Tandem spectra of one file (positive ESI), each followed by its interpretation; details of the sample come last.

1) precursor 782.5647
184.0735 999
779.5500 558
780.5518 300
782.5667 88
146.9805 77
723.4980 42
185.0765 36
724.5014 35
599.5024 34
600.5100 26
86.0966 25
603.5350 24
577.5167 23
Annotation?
Best ion formula, uncertain: C42H82NNaO8P+. Likely class: Glycerophospholipids. Estimated probability 0.56. Retention time: 526 s.

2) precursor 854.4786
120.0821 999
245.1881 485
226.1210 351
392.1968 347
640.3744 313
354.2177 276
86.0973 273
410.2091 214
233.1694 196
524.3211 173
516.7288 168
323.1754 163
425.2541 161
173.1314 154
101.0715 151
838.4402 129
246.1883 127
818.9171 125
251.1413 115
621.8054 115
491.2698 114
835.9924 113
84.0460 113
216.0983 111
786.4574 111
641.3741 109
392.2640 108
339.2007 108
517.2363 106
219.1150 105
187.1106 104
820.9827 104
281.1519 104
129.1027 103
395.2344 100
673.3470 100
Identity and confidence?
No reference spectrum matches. No formula scored well. Small ions: 129.1027 C6H13N2O+, 101.0715 C4H9N2O+. Retention time: 273 s.

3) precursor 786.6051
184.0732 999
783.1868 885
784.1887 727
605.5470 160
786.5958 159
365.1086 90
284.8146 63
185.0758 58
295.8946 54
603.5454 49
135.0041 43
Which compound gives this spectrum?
Composition C44H85NO8P+; not identified further. Retention time: 628 s.

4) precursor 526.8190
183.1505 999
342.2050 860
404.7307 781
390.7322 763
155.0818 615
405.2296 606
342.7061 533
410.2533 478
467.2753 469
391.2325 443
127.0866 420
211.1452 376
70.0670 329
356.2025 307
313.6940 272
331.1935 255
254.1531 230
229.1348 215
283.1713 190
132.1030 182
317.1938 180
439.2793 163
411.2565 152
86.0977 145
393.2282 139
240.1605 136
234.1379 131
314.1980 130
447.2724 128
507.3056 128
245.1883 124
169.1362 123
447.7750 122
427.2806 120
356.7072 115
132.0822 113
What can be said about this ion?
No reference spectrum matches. No formula scored well. Small ions: 155.0818 C7H11N2O2+, 127.0866 C6H11N2O+. Retention time: 263 s.

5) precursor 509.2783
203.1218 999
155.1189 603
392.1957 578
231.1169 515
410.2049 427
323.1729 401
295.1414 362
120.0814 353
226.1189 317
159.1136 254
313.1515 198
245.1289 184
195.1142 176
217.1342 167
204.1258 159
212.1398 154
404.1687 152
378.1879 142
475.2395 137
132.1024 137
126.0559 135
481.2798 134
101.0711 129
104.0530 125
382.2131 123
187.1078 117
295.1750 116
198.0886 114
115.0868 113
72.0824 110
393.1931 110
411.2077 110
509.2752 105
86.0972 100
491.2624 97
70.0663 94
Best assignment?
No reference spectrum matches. No formula scored well. Small ions: 132.1024 C6H14NO2+, 120.0814 C8H10N+, 115.0868 C5H11N2O+, 101.0711 C4H9N2O+. Often a marker: 120.0814 (phenylalanine immonium); isomers are possible. Retention time: 263 s.

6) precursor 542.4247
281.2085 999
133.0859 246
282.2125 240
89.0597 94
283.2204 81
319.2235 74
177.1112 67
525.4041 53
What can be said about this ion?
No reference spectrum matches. No formula scored well. Small ions: 133.0859 C6H13O3+, 89.0597 C4H9O2+. Often a marker: 133.0859 (polyethylene glycol unit); isomers are possible. Retention time: 446 s.

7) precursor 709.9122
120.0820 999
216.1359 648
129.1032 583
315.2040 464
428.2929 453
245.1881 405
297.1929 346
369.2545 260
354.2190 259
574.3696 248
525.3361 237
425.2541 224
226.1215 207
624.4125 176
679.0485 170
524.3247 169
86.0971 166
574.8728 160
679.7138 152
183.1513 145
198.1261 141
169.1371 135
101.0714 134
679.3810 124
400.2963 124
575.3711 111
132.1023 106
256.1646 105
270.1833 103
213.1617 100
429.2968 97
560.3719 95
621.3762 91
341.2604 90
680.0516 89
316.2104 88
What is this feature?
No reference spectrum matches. No formula scored well. Small ions: 132.1023 C6H14NO2+, 101.0714 C4H9N2O+, 86.0971 C5H12N+. Often a marker: 86.0971 (leucine or isoleucine immonium); isomers are possible. Retention time: 271 s.

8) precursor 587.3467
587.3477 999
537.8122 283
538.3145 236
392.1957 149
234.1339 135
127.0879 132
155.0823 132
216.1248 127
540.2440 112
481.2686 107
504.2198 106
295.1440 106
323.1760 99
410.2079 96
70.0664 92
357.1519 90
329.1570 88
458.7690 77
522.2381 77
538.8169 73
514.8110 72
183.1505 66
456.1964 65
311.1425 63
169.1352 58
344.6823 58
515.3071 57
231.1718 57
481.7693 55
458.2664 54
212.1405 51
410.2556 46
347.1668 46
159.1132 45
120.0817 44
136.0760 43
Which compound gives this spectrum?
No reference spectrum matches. No formula scored well. Small ions: 159.1132 C7H15N2O2+, 136.0760 C8H10NO+. Often a marker: 136.0760 (tyrosine immonium); isomers are possible. Retention time: 272 s.

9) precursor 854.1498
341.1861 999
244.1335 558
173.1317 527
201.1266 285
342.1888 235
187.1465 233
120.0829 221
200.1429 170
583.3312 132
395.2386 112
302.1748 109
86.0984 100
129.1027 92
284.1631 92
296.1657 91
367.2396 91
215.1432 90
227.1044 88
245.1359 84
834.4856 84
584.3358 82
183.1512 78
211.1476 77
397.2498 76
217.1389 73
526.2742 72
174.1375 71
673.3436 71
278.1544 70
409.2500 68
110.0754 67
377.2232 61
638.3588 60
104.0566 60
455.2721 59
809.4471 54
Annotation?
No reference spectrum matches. No formula scored well. Small ions: 173.1317 C13H17+, 129.1027 C6H13N2O+. Retention time: 311 s.

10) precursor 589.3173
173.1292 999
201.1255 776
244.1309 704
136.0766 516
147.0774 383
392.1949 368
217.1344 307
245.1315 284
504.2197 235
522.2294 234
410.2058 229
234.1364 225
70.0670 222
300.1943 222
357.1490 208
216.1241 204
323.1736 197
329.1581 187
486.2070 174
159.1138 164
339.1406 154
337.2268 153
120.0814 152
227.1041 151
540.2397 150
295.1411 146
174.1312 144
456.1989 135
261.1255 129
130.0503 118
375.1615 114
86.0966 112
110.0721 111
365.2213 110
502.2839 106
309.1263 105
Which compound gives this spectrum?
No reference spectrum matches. No formula scored well. Small ions: 130.0503 C5H8NO3+, 120.0814 C8H10N+, 86.0966 C5H12N+. Often a marker: 120.0814 (phenylalanine immonium); isomers are possible. Retention time: 262 s.

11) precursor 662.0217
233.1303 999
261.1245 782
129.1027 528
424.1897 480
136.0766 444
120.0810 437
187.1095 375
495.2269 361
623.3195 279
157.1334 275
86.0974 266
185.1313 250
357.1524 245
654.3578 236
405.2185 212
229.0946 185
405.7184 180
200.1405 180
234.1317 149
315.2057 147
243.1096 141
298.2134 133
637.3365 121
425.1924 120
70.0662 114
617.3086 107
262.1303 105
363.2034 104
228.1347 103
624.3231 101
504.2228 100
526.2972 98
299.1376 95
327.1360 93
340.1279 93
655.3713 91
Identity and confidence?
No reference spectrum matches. No formula scored well. Small ions: 157.1334 C8H17N2O+, 129.1027 C6H13N2O+, 120.0810 C8H10N+. Often a marker: 120.0810 (phenylalanine immonium); isomers are possible. Retention time: 265 s.

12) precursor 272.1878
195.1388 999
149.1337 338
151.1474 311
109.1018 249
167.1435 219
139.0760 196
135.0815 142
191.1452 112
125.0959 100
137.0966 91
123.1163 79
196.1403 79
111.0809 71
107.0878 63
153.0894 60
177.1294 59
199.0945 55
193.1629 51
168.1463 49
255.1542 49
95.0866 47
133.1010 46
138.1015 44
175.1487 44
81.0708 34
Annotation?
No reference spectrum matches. No formula scored well. Small ions: 167.1435 C11H19O+, 151.1474 C11H19+, 137.0966 C9H13O+, 123.1163 C9H15+, 111.0809 C7H11O+. Retention time: 330 s.

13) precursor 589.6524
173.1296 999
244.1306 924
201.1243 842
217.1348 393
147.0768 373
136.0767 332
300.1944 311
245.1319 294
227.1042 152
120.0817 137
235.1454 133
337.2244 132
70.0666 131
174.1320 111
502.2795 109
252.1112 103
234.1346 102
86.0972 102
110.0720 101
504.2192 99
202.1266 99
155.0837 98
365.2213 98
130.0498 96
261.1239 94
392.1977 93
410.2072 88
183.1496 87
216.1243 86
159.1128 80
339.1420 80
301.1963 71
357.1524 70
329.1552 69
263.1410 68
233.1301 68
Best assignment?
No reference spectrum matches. No formula scored well. Small ions: 159.1128 C7H15N2O2+, 147.0768 C5H11N2O3+, 130.0498 C5H8NO3+. Retention time: 260 s.

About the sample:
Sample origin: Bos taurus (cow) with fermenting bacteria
Acquired on: maXis
Study design: Metabolite profiling of commercial and homemade yogurts, milk with yogurt culture, and organic milk from a food metabolomics class project. Samples differ by product type and brand, with a few runs of solvent blanks and standards.
Preparation in this study: Ethanol-water extraction (FoodOmics protocol); C18 reverse-phase UHPLC, Bruker maXis Impact HD, ESI positive, MS and MS/MS; sulfadimethoxine internal standard.
Method: C18 reverse phase, positive ESI, maXis Impact
Extract: ethanol-water (19:1)
Material: yogurt
Brand: Sun Valley Dairy
Dataset: Sytem wide MS class 2018 Food group 4 milk yogurt
Keywords: yogurt, milk, food, GFOP
Repository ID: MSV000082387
